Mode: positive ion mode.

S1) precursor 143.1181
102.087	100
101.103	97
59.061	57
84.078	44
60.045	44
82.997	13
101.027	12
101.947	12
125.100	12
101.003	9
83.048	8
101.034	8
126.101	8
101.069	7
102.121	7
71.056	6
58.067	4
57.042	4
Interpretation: Low-mass fragments fit 60.045 C2H6NO+, 59.061 C2H7N2+. No formula scored well. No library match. tR 17 s.

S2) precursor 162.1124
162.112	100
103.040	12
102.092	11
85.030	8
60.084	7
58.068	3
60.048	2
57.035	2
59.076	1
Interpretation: The ion is C7H16NO3+. A better scan would help confirm this. tR 19 s.

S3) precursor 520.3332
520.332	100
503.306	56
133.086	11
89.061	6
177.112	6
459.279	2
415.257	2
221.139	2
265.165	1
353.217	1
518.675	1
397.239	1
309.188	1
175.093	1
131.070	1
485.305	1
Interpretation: Likely undecaethylene glycol, OCCOCCOCCOCCOCCOCCOCCOCCOCCOCCOCCO (C22H46O12, [M+NH4]+). Class: Organooxygen compounds. Estimated probability 0.84. tR 20 s.
Fragment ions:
520.332 precursor
503.306 C22H47O12+
459.279 C20H43O11+ (*OCCOCCOCCOCCOCCOCCOCCOCCOCCOCCO)
177.112 C8H17O4+ (*CCOCCOCCOCCO)
133.086 C6H13O3+ (*CCOCCOCCO)
Ranked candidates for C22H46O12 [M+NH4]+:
undecaethylene glycol, OCCOCCOCCOCCOCCOCCOCCOCCOCCOCCOCCO, p=0.84
not listed, p=0.16

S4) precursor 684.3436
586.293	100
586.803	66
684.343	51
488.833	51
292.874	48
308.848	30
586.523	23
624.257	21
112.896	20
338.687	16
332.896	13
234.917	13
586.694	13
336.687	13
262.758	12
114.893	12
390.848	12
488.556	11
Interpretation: The ion is C30H54NO16+. A better scan would help confirm this. tR 21 s.

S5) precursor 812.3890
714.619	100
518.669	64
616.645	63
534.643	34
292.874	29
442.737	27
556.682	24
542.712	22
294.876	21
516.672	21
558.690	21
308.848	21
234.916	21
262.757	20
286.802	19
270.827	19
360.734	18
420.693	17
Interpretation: Best ion formula, uncertain: C36H62NO19+. A better scan would help confirm this. tR 21 s.

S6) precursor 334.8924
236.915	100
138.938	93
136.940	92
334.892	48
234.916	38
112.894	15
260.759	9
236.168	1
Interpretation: Reads as inorganic or metal-containing ion. Estimated probability 0.80. tR 23 s.

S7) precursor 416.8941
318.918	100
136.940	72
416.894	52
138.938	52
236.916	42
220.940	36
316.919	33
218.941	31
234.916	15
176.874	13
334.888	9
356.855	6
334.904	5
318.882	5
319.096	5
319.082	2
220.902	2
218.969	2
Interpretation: Reads as inorganic or metal-containing ion. Estimated probability 0.80. tR 25 s.

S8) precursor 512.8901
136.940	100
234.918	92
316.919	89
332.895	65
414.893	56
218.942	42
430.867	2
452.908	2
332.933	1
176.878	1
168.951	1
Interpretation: Reads as inorganic or metal-containing ion. Estimated probability 0.80. tR 26 s.

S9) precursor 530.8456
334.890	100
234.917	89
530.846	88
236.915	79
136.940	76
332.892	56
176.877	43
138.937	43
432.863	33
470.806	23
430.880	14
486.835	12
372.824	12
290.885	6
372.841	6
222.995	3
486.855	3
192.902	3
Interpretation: Reads as inorganic or metal-containing ion. Estimated probability 0.80. tR 26 s.

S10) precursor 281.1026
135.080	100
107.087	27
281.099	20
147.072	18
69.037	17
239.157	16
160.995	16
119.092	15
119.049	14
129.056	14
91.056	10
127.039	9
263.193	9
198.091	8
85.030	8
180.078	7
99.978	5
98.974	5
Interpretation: Losses from the precursor: C6H10O5 to 119.049. Low-mass fragments fit 107.087 C8H11+. No formula scored well. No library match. tR 32 s.

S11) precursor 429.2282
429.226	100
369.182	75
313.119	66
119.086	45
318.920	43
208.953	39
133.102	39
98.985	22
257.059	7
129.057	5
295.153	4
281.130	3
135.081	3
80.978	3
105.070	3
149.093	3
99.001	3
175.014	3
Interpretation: Low-mass fragments fit 133.102 C10H13+, 119.086 C9H11+. No formula scored well. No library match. tR 48 s.

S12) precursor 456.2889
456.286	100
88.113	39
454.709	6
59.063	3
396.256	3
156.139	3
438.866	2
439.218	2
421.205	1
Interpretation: Low-mass fragments fit 88.113 C5H14N+. Tentative formulas, best first: C31H38NO2+ 0.32. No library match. tR 51 s.

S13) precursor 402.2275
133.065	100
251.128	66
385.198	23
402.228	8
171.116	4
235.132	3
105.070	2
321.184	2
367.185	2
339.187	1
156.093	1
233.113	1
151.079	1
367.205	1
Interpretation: Best ion formula, uncertain: C23H32NO5+. Estimated probability 0.67. tR 53 s.
Fragment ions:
402.228 precursor
251.128 C14H19O4+
133.065 C9H9O+

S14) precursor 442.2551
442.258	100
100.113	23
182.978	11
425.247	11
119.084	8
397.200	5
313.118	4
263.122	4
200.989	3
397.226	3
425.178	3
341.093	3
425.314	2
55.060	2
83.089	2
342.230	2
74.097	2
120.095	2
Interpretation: Losses from the precursor: C2H7N to 397.200. Low-mass fragments fit 100.113 C6H14N+, 74.097 C4H12N+. No formula scored well. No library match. tR 54 s.

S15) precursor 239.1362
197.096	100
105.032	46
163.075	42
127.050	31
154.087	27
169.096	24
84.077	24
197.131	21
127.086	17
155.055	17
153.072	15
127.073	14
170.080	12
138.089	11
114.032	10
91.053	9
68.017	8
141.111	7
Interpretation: No formula scored well. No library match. tR 66 s.

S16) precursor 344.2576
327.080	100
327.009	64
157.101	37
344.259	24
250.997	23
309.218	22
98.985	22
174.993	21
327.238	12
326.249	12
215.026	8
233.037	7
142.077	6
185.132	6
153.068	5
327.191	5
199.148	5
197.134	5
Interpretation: Losses from the precursor: H2O to 326.249. Low-mass fragments fit 157.101 C12H13+. No formula scored well. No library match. tR 66 s.

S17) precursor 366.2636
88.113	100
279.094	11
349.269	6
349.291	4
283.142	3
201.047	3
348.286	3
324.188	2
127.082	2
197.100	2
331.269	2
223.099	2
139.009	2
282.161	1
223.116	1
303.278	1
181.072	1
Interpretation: Low-mass fragments fit 88.113 C5H14N+. Tentative formulas, best first: C21H36NO4+ 0.20. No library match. tR 69 s.

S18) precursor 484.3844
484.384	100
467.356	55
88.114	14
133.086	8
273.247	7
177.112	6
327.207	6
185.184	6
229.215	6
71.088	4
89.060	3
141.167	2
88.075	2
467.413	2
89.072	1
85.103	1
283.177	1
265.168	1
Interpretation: [M+NH4]+ of C24H50O8; a weak lead is CCCCCCCCCCOCCOCCOCCOCCOCCOCCOCCO or something close to it. Class: Organooxygen compounds. Estimated probability 0.54. tR 72 s.
Fragment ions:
484.384 precursor
467.356 C24H51O8+
229.215 C14H29O2+
177.112 C8H17O4+
133.086 C6H13O3+
89.060 C4H9O2+
Ranked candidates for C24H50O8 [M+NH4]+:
CCCCCCCCCCOCCOCCOCCOCCOCCOCCOCCO, p=0.54
CC(C)CCCCCCCOCCOCCOCCOCCOCCOCCOCCO, p=0.06
not listed, p=0.40

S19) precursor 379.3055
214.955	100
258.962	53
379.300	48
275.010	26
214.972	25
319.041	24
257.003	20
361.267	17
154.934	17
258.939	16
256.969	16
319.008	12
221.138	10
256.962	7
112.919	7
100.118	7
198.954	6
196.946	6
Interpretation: The ion is C20H43O6+. Another ion of the same compound would help confirm this. Much of the strong signal is not assigned to this ion. tR 74 s.

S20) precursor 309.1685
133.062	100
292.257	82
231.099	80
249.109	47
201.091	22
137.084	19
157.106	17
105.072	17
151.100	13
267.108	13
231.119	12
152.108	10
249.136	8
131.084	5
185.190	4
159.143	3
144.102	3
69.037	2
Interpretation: Best ion formula, uncertain: C17H25O5+. A better scan would help confirm this. Much of the strong signal is not assigned to this ion. tR 76 s.

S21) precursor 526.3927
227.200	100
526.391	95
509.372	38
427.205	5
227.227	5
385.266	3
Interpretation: Tentative formulas, best first: C26H56NO9+ 0.16. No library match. tR 82 s.

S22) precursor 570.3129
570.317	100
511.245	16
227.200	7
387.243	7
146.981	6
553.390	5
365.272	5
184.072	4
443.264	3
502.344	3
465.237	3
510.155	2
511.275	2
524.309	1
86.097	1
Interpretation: Best ion formula, uncertain: C27H50NNaO8P+. tR 82 s.
Fragment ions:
570.317 precursor
524.309 C26H48NNaO6P+
511.245 C24H41NaO8P+
465.237 C23H39NaO6P+
365.272 C25H35NO+•
227.200 C14H27O2+
86.097 C5H12N+

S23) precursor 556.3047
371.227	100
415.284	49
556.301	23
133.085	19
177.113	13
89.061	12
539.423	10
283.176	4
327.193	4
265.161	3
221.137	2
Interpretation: Best ion formula, uncertain: C28H47NO8P+. tR 90 s.
Fragment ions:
556.301 precursor
415.284 C26H39O4+
371.227 C26H29NO+•

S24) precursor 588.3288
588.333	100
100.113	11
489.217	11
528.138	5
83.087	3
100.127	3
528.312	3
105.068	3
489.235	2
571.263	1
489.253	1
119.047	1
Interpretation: Losses from the precursor: C2H4O2 to 528.312. Low-mass fragments fit 100.113 C6H14N+. No formula scored well. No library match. tR 93 s.

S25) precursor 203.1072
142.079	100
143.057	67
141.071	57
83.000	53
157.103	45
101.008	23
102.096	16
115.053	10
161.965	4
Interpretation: Best ion formula, uncertain: C13H15O2+. The call may need more than this one scan. tR 94 s.

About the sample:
Species named by the depositors: Homo sapiens
Title: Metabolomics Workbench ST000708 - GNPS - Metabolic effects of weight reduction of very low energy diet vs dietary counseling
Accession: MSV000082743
